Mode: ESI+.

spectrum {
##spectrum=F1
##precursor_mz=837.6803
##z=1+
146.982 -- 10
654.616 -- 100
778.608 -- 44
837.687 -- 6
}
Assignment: Precursor loses C3H9N to 778.608. Peaks explained: 778.608 C44H86NNaO6P+, 146.982 C2H5NaO4P+. Likely the lipid SM 42:1;O2 (C47H95N2O6P, [M+Na]+). tR 24.6 min.

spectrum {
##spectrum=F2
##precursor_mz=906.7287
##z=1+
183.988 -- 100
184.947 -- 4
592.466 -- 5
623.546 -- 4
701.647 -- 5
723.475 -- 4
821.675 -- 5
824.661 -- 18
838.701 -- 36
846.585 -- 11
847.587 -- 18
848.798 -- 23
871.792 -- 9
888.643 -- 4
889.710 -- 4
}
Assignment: Best ion formula, uncertain: C54H101NO7P+. A better scan would help confirm this. tR 24.7 min.

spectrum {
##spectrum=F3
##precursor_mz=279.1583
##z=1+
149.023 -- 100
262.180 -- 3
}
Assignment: Likely formula C16H22O4 ([M+H]+, ion C16H23O4+). tR 24.7 min.
Candidates for C16H22O4 [M+H]+, with the chance of each: Dibutyl phthalate, CCCCOC(=O)c1ccccc1C(=O)OCCCC: 0.27 | Diisobutyl phthalate, CC(C)COC(=O)c1ccccc1C(=O)OCC(C)C: 0.07 | Octyl hydrogen phthalate, CCCCCCCCOC(=O)c1ccccc1C(=O)O: 0.06 | something else: 0.60

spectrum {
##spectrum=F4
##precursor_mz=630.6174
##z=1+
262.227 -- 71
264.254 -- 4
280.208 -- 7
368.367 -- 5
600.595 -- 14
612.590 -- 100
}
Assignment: Best ion formula, uncertain: C42H80NO2+. A better scan would help confirm this. tR 24.8 min.

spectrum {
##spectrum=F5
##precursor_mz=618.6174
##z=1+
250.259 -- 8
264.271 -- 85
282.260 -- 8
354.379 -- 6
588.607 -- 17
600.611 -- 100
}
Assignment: Precursor loses CH2O to 588.607. Best ion formula, uncertain: C41H80NO2+. A better scan would help confirm this. tR 24.9 min.

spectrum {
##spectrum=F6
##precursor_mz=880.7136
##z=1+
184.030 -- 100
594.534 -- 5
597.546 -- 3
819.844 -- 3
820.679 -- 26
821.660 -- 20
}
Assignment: Best ion formula, uncertain: C52H99NO7P+. A better scan would help confirm this. tR 24.9 min.

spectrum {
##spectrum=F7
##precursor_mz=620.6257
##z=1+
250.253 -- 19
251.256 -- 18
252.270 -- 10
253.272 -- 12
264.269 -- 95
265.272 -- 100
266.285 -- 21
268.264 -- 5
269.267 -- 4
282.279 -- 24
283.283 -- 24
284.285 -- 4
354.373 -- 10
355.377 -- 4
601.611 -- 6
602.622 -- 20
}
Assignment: Best ion formula, uncertain: C41H80NO2+. The selected precursor is its M+2 isotope peak. tR 24.9 min.

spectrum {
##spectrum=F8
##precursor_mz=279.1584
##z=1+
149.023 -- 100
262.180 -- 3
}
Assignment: Likely formula C16H22O4 ([M+H]+, ion C16H23O4+). tR 25.0 min.
Candidates for C16H22O4 [M+H]+, with the chance of each: Dibutyl phthalate, CCCCOC(=O)c1ccccc1C(=O)OCCCC: 0.27 | Diisobutyl phthalate, CC(C)COC(=O)c1ccccc1C(=O)OCC(C)C: 0.08 | Octyl hydrogen phthalate, CCCCCCCCOC(=O)c1ccccc1C(=O)O: 0.07 | something else: 0.58

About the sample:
Source: Homo sapiens
MS platform: LTQ Velos ETD
Method: LC-MS/MS lipidomics positive mode
Material: blood plasma
Clinical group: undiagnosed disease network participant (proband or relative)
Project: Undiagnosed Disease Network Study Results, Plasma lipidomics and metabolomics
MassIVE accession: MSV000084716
